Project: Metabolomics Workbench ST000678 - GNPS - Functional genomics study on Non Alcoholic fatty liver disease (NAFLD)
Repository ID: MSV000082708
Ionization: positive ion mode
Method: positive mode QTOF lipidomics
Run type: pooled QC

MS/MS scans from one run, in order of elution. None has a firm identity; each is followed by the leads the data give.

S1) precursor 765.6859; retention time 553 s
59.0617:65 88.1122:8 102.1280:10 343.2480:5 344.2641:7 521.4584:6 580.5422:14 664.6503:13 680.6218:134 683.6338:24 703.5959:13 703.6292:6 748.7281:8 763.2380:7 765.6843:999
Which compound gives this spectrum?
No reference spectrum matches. No confident formula. Fragments with one fitting formula: 102.1280 C6H16N+, 88.1122 C5H14N+.

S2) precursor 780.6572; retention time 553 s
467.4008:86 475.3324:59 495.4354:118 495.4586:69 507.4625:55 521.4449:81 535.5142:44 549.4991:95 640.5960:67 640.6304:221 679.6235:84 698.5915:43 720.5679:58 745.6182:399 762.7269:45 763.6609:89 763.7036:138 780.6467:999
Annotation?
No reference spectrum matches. No confident formula. Losses from the precursor: H2O + NH3 to 745.6182.

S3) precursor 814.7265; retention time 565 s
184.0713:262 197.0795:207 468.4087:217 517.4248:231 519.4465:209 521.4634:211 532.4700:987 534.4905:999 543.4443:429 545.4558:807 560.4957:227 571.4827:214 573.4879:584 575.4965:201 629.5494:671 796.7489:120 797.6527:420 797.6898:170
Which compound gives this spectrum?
Ion formula probably C52H96NO5+.
Fragment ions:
- m/z 197.0795 C10H13O4+
- m/z 517.4248 C33H57O4+
- m/z 532.4700 C34H62NO3+
- m/z 534.4905 C34H64NO3+
- m/z 545.4558 C35H61O4+
- m/z 573.4879 C37H65O4+
- m/z 629.5494 C41H73O4+

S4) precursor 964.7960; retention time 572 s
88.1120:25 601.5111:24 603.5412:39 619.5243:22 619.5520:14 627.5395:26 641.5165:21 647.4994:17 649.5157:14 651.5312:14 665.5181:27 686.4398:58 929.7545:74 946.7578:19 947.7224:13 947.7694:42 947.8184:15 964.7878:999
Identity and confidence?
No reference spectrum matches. No confident formula. Losses from the precursor: H2O + NH3 to 929.7545. Fragments with one fitting formula: 88.1120 C5H14N+.

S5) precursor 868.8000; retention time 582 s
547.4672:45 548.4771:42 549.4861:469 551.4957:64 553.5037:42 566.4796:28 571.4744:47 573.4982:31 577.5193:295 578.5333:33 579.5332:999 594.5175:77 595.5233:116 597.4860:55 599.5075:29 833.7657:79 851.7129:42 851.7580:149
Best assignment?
Ion formula probably C53H106NO7+.

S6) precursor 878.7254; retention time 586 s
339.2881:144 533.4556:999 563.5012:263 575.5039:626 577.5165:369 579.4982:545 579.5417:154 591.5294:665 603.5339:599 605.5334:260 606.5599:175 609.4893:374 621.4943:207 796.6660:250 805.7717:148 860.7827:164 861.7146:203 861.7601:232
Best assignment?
Ion formula probably C54H97NNaO6+. Another ion of the same compound would help confirm this.
Fragment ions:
- m/z 575.5039 C37H67O4+
- m/z 591.5294 C36H72NaO4+
- m/z 609.4893 C40H65O4+
- m/z 861.7146 C54H96NNaO5+•

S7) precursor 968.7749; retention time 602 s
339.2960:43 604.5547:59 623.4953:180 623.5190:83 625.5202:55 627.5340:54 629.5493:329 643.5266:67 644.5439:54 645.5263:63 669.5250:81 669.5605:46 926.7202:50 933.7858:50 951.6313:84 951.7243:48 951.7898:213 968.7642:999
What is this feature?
Ion C63H102NO6+, likely [M+NH4]+ of C63H98O6; structure open. Likely class: Glycerolipids.
Fragment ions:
- m/z 604.5547 C43H72O+•
- m/z 623.5190 C45H67O+
- m/z 627.5340 C41H71O4+
- m/z 629.5493 C41H73O4+
- m/z 643.5266 C41H71O5+
- m/z 669.5250 C46H69O3+
- m/z 669.5605 C47H73O2+
- m/z 926.7202 C60H96NO6+
- m/z 968.7642 precursor

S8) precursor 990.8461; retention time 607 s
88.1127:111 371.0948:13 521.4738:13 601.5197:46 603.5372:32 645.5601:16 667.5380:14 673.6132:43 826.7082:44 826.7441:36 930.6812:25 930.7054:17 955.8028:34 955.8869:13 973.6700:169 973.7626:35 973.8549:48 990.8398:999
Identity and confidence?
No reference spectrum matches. No confident formula. Losses from the precursor: H2O + NH3 to 955.8028. Fragments with one fitting formula: 88.1127 C5H14N+.

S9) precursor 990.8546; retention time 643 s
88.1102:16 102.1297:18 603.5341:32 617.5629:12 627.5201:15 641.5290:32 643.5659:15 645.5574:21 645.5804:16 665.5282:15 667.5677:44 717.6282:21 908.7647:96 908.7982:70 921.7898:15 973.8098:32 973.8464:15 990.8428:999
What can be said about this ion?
Ion formula probably C64H112NO6+. Likely class: Glycerolipids.
Fragment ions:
- m/z 603.5341 C39H71O4+
- m/z 617.5629 C44H73O+
- m/z 627.5201 C40H69NO4+•
- m/z 643.5659 C42H75O4+
- m/z 645.5574 C45H73O2+
- m/z 645.5804 C42H77O4+
- m/z 667.5677 C44H75O4+
- m/z 717.6282 C45H83NO5+•
- m/z 908.7647 C58H102NO6+
- m/z 908.7982 C63H104O3+•
- m/z 921.7898 C60H105O6+
- m/z 973.8464 C64H111NO5+•
- m/z 990.8428 precursor

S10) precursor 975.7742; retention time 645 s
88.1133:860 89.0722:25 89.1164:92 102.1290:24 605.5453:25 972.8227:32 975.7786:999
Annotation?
Ion formula probably C61H108KO6+. Another ion of the same compound would help confirm this.

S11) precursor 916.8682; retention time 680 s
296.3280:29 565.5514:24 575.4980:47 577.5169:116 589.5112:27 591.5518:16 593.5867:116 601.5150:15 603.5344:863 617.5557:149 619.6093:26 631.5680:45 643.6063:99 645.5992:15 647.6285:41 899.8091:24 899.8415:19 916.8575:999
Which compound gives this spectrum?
Ion formula probably C59H114NO5+.
Fragment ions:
- m/z 577.5169 C37H69O4+
- m/z 593.5867 C39H77O3+
- m/z 603.5344 C39H71O4+
- m/z 631.5680 C41H75O4+
- m/z 647.6285 C43H83O3+
- m/z 916.8575 precursor

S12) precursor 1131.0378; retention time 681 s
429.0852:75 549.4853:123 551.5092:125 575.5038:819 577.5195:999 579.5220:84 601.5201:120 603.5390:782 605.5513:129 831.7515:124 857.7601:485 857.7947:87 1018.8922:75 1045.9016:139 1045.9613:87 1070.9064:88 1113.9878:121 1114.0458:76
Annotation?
Ion C71H136NO8+, likely [M+NH4]+ of C71H132O8; structure open.

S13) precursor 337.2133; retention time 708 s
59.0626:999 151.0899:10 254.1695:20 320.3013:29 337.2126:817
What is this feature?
Ion formula probably C18H29N2O4+. Much of the strong signal is not assigned to this ion.

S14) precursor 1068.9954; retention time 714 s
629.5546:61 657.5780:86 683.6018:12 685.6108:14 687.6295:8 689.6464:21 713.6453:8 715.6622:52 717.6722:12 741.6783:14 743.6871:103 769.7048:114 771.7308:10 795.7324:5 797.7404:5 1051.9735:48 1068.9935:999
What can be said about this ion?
Ion formula probably C69H130NO6+.
Fragment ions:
- m/z 657.5780 C43H77O4+
- m/z 685.6108 C45H81O4+
- m/z 687.6295 C45H83O4+
- m/z 689.6464 C45H85O4+
- m/z 713.6453 C47H85O4+
- m/z 715.6622 C47H87O4+
- m/z 717.6722 C47H89O4+
- m/z 741.6783 C49H89O4+
- m/z 743.6871 C49H91O4+
- m/z 769.7048 C51H93O4+
- m/z 797.7404 C53H97O4+
- m/z 1068.9935 precursor

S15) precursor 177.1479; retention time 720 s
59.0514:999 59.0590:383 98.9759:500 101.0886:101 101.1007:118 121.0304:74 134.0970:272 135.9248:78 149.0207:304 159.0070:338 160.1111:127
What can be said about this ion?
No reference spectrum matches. No confident formula.

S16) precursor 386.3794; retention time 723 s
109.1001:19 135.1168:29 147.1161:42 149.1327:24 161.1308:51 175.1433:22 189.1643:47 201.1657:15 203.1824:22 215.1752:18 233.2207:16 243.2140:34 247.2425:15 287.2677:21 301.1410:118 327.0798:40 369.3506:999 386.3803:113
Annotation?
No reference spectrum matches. Formula candidates: C27H48N+, score 0.91. The first would be C27H47N as [M+H]+. Under C27H48N+: peaks explained: 369.3506 C27H45+, 189.1643 C14H21+, 147.1161 C11H15+. Losses from the precursor: NH3 to 369.3506.
